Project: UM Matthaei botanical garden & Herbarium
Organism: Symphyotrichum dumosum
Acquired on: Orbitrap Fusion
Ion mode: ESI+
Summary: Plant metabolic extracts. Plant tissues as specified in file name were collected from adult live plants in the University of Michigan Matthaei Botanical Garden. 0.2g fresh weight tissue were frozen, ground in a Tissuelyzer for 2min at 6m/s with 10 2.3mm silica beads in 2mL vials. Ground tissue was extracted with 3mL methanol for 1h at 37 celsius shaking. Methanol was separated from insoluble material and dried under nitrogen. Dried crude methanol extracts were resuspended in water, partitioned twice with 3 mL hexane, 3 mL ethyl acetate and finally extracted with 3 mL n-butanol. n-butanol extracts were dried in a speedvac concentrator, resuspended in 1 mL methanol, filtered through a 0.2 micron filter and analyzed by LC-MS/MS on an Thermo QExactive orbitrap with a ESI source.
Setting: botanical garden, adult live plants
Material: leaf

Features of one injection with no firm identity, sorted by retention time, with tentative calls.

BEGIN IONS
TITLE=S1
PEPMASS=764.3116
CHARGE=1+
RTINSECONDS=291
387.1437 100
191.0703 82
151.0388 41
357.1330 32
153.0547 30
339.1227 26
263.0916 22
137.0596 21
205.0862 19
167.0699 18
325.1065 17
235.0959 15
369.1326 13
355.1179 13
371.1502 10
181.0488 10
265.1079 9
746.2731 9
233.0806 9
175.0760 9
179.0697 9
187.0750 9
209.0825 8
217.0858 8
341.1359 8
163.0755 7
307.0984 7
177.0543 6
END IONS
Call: Tentatively COc1cc(C2OC(c3cc(OC)c(OC(CO)C(O)c4ccc(OC5OC(CO)C(O)C(O)C5O)c(OC)c4)c(OC)c3)C3COCC23)ccc1O or a related isomer (C37H46O16, [M+NH4]+). Likely class: Lignan glycosides.
Assigned peaks: 137.0596: C8H9O2+; 151.0388: C8H7O3+; 153.0547: C8H9O3+; 163.0755: C10H11O2+; 167.0699: C9H11O3+; 175.0760: C11H11O2+; 177.0543: C10H9O3+; 179.0697: C10H11O3+; 181.0488: C9H9O4+; 187.0750: C12H11O2+; 191.0703: C11H11O3+; 205.0862: C12H13O3+; 217.0858: C13H13O3+; 233.0806: C13H13O4+; 235.0959: C13H15O4+; 263.0916: C14H15O5+; 265.1079: C14H17O5+; 307.0984: C19H15O4+; 325.1065: C19H17O5+; 339.1227: C20H19O5+; 355.1179: C20H19O6+; 357.1330: C20H21O6+; 369.1326: C21H21O6+; 371.1502: C21H23O6+; 387.1437: C21H23O7+

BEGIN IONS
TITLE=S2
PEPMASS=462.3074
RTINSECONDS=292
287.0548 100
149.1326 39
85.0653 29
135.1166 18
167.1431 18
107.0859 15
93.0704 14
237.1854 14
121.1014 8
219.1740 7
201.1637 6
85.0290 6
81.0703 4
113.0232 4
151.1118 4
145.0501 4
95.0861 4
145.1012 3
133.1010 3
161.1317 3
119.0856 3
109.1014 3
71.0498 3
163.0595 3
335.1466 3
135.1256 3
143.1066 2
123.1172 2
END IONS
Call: C23H44NO8+; most likely C23H40O8 as [M+NH4]+. No structure assigned. A better scan would help confirm this.
Assigned peaks: 81.0703: C6H9+; 85.0290: C4H5O2+; 85.0653: C5H9O+; 93.0704: C7H9+; 107.0859: C8H11+; 113.0232: C5H5O3+; 121.1014: C9H13+; 135.1166: C10H15+; 149.1326: C11H17+; 151.1118: C10H15O+; 167.1431: C11H19O+; 201.1637: C15H21+; 219.1740: C15H23O+; 237.1854: C15H25O2+

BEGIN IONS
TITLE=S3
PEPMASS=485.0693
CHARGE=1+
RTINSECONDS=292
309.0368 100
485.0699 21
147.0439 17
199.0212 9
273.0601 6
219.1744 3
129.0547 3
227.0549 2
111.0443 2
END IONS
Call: Tentatively Kaempferol 3-glucuronide, O=C(O)C1OC(Oc2c(-c3ccc(O)cc3)oc3cc(O)cc(O)c3c2=O)C(O)C(O)C1O or a related isomer (C21H18O12, [M+Na]+). Likely class: Flavonoids.
Assigned peaks: 147.0439: C9H7O2+; 199.0212: C6H8NaO6+; 273.0601: C11H13O8+; 309.0368: C15H10NaO6+; 485.0699: precursor

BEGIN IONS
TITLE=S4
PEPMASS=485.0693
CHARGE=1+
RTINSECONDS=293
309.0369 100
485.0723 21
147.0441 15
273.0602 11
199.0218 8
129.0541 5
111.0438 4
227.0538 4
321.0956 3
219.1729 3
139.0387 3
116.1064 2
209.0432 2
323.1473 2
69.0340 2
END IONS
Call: Tentatively Kaempferol 3-glucuronide, O=C(O)C1OC(Oc2c(-c3ccc(O)cc3)oc3cc(O)cc(O)c3c2=O)C(O)C(O)C1O or a related isomer (C21H18O12, [M+Na]+).
Assigned peaks: 111.0438: C6H7O2+; 129.0541: C6H9O3+; 147.0441: C9H7O2+; 199.0218: C6H8NaO6+; 273.0602: C11H13O8+; 309.0369: C15H10NaO6+; 485.0723: precursor

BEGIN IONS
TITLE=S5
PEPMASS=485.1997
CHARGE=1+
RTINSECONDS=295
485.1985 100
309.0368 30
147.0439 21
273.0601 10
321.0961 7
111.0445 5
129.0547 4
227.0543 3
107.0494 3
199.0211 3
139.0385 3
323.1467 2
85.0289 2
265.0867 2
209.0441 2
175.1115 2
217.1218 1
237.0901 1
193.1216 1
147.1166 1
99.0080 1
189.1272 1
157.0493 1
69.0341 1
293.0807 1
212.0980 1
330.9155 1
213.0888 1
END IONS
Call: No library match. No formula scored well. Low-mass fragments fit 129.0547 C6H9O3+, 111.0445 C6H7O2+, 107.0494 C7H7O+, 85.0289 C4H5O2+.

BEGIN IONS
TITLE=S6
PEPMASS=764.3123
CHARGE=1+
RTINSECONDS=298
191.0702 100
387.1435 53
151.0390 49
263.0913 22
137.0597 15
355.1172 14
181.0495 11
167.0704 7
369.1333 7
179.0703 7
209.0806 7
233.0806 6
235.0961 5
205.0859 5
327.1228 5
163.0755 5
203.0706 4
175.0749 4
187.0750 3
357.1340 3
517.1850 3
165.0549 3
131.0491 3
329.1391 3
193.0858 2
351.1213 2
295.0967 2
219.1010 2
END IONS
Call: Tentatively COc1cc(C2OC(c3cc(OC)c(OC(CO)C(O)c4ccc(OC5OC(CO)C(O)C(O)C5O)c(OC)c4)c(OC)c3)C3COCC23)ccc1O or a related isomer (C37H46O16, [M+NH4]+). Likely class: Lignan glycosides.
Assigned peaks: 137.0597: C8H9O2+; 151.0390: C8H7O3+; 163.0755: C10H11O2+; 167.0704: C9H11O3+; 179.0703: C10H11O3+; 181.0495: C9H9O4+; 191.0702: C11H11O3+; 203.0706: C12H11O3+; 205.0859: C12H13O3+; 209.0806: C11H13O4+; 233.0806: C13H13O4+; 235.0961: C13H15O4+; 263.0913: C14H15O5+; 327.1228: C19H19O5+; 355.1172: C20H19O6+; 369.1333: C21H21O6+; 387.1435: C21H23O7+

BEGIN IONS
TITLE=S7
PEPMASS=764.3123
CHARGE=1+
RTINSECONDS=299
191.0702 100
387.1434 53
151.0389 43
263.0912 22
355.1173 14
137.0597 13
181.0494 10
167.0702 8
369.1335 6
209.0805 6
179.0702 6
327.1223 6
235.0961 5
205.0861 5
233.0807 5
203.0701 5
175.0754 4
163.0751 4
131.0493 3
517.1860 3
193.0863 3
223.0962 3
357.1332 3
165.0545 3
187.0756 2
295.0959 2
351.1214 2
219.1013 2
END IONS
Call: Tentatively COc1cc(C2OC(c3cc(OC)c(OC(CO)C(O)c4ccc(OC5OC(CO)C(O)C(O)C5O)c(OC)c4)c(OC)c3)C3COCC23)ccc1O or a related isomer (C37H46O16, [M+NH4]+). Likely class: Lignan glycosides.
Assigned peaks: 137.0597: C8H9O2+; 151.0389: C8H7O3+; 167.0702: C9H11O3+; 179.0702: C10H11O3+; 181.0494: C9H9O4+; 191.0702: C11H11O3+; 203.0701: C12H11O3+; 205.0861: C12H13O3+; 209.0805: C11H13O4+; 233.0807: C13H13O4+; 235.0961: C13H15O4+; 263.0912: C14H15O5+; 327.1223: C19H19O5+; 355.1173: C20H19O6+; 369.1335: C21H21O6+; 387.1434: C21H23O7+

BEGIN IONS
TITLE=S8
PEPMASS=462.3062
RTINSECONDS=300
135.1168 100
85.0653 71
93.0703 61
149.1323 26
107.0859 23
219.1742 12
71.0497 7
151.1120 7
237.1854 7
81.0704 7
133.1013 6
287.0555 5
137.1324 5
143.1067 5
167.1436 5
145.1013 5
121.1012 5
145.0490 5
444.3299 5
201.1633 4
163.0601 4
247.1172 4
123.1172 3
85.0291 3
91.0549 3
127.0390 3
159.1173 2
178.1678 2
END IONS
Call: C23H44NO8+; most likely C23H40O8 as [M+NH4]+. No structure assigned.
Assigned peaks: 71.0497: C4H7O+; 81.0704: C6H9+; 85.0653: C5H9O+; 93.0703: C7H9+; 107.0859: C8H11+; 121.1012: C9H13+; 133.1013: C10H13+; 135.1168: C10H15+; 137.1324: C10H17+; 143.1067: C8H15O2+; 145.0490: C6H9O4+; 145.1013: C11H13+; 149.1323: C11H17+; 151.1120: C10H15O+; 167.1436: C11H19O+; 201.1633: C15H21+; 219.1742: C15H23O+; 237.1854: C15H25O2+

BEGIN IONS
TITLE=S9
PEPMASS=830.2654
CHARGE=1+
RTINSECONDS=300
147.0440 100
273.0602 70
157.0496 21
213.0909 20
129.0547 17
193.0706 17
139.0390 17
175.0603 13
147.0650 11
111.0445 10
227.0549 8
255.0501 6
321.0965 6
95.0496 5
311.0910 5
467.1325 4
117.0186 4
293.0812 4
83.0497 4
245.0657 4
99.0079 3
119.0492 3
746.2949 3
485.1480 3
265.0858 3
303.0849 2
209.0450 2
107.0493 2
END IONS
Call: Tentative composition C43H44NO16+.
Assigned peaks: 95.0496: C6H7O+; 111.0445: C6H7O2+; 117.0186: C4H5O4+; 129.0547: C6H9O3+; 139.0390: C7H7O3+; 147.0440: C9H7O2+; 147.0650: C6H11O4+; 157.0496: C7H9O4+; 175.0603: C7H11O5+; 193.0706: C7H13O6+; 213.0909: C14H13O2+; 227.0549: C10H11O6+; 255.0501: C11H11O7+; 273.0602: C11H13O8+; 293.0812: C18H13O4+; 311.0910: C18H15O5+; 321.0965: C16H17O7+; 467.1325: C25H23O9+

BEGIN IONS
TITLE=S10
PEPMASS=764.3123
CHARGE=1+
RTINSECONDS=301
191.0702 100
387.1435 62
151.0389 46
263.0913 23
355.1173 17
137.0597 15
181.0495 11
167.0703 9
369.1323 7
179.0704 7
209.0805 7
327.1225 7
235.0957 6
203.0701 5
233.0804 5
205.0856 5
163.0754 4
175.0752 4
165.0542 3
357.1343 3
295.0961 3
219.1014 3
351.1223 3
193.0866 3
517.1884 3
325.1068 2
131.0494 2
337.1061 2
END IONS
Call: Tentatively COc1cc(C2OC(c3cc(OC)c(OC(CO)C(O)c4ccc(OC5OC(CO)C(O)C(O)C5O)c(OC)c4)c(OC)c3)C3COCC23)ccc1O or a related isomer (C37H46O16, [M+NH4]+). Likely class: Lignan glycosides.
Assigned peaks: 137.0597: C8H9O2+; 151.0389: C8H7O3+; 163.0754: C10H11O2+; 167.0703: C9H11O3+; 175.0752: C11H11O2+; 179.0704: C10H11O3+; 181.0495: C9H9O4+; 191.0702: C11H11O3+; 203.0701: C12H11O3+; 205.0856: C12H13O3+; 209.0805: C11H13O4+; 233.0804: C13H13O4+; 235.0957: C13H15O4+; 263.0913: C14H15O5+; 327.1225: C19H19O5+; 355.1173: C20H19O6+; 369.1323: C21H21O6+; 387.1435: C21H23O7+

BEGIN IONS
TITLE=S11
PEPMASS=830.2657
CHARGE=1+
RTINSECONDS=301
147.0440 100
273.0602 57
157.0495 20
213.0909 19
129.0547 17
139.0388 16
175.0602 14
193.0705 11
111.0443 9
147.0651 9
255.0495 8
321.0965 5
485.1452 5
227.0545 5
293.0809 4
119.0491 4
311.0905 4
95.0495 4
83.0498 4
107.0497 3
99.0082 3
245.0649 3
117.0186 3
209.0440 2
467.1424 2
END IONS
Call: Tentative composition C43H44NO16+.
Assigned peaks: 111.0443: C6H7O2+; 119.0491: C8H7O+; 129.0547: C6H9O3+; 139.0388: C7H7O3+; 147.0440: C9H7O2+; 147.0651: C6H11O4+; 157.0495: C7H9O4+; 175.0602: C7H11O5+; 193.0705: C7H13O6+; 213.0909: C14H13O2+; 227.0545: C10H11O6+; 255.0495: C11H11O7+; 273.0602: C11H13O8+; 293.0809: C18H13O4+; 321.0965: C16H17O7+; 485.1452: C25H25O10+

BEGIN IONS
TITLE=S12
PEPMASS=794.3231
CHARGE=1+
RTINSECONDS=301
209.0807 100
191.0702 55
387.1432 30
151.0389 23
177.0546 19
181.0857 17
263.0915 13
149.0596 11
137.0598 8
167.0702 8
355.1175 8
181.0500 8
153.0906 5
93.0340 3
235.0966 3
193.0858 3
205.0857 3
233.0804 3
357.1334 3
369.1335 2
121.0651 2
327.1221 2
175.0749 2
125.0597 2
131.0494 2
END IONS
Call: Tentatively COc1cc(C(O)C(CO)Oc2c(OC)cc(C3OC(c4cc(OC)c(O)c(OC)c4)C4COCC34)cc2OC)ccc1OC1OC(CO)C(O)C(O)C1O or a related isomer (C38H48O17, [M+NH4]+). Likely class: Lignan glycosides.
Assigned peaks: 137.0598: C8H9O2+; 149.0596: C9H9O2+; 151.0389: C8H7O3+; 153.0906: C9H13O2+; 167.0702: C9H11O3+; 177.0546: C10H9O3+; 181.0500: C9H9O4+; 181.0857: C10H13O3+; 191.0702: C11H11O3+; 209.0807: C11H13O4+; 263.0915: C14H15O5+; 355.1175: C20H19O6+; 387.1432: C21H23O7+

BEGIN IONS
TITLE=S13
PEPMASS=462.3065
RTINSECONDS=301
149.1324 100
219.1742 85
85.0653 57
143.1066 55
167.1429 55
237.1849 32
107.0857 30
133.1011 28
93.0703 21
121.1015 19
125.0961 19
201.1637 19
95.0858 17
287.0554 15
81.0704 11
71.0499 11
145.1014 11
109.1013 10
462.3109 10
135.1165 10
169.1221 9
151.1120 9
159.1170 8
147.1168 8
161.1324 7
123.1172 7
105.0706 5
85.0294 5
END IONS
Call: C23H44NO8+; most likely C23H40O8 as [M+NH4]+. No structure assigned.
Assigned peaks: 71.0499: C4H7O+; 81.0704: C6H9+; 85.0294: C4H5O2+; 85.0653: C5H9O+; 93.0703: C7H9+; 95.0858: C7H11+; 105.0706: C8H9+; 107.0857: C8H11+; 109.1013: C8H13+; 121.1015: C9H13+; 123.1172: C9H15+; 125.0961: C8H13O+; 133.1011: C10H13+; 135.1165: C10H15+; 143.1066: C8H15O2+; 145.1014: C11H13+; 147.1168: C11H15+; 149.1324: C11H17+; 151.1120: C10H15O+; 159.1170: C12H15+; 161.1324: C12H17+; 167.1429: C11H19O+; 169.1221: C10H17O2+; 201.1637: C15H21+; 219.1742: C15H23O+; 237.1849: C15H25O2+; 462.3109: precursor

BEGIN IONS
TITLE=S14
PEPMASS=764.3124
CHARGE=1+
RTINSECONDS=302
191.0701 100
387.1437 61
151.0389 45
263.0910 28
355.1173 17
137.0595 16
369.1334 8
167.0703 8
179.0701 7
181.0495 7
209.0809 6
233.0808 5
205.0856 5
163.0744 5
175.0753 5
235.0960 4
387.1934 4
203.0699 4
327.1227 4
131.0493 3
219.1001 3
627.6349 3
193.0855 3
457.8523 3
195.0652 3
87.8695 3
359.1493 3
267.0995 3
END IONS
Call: Tentatively COc1cc(C2OC(c3cc(OC)c(OC(CO)C(O)c4ccc(OC5OC(CO)C(O)C(O)C5O)c(OC)c4)c(OC)c3)C3COCC23)ccc1O or a related isomer (C37H46O16, [M+NH4]+). Likely class: Lignan glycosides.
Assigned peaks: 137.0595: C8H9O2+; 151.0389: C8H7O3+; 167.0703: C9H11O3+; 175.0753: C11H11O2+; 179.0701: C10H11O3+; 181.0495: C9H9O4+; 191.0701: C11H11O3+; 205.0856: C12H13O3+; 209.0809: C11H13O4+; 233.0808: C13H13O4+; 235.0960: C13H15O4+; 263.0910: C14H15O5+; 355.1173: C20H19O6+; 369.1334: C21H21O6+; 387.1437: C21H23O7+

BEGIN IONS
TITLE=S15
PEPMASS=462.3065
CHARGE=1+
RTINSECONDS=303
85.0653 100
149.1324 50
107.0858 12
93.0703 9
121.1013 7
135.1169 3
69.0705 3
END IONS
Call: C23H44NO8+; most likely C23H40O8 as [M+NH4]+. No structure assigned.
Assigned peaks: 85.0653: C5H9O+; 93.0703: C7H9+; 107.0858: C8H11+; 121.1013: C9H13+; 149.1324: C11H17+
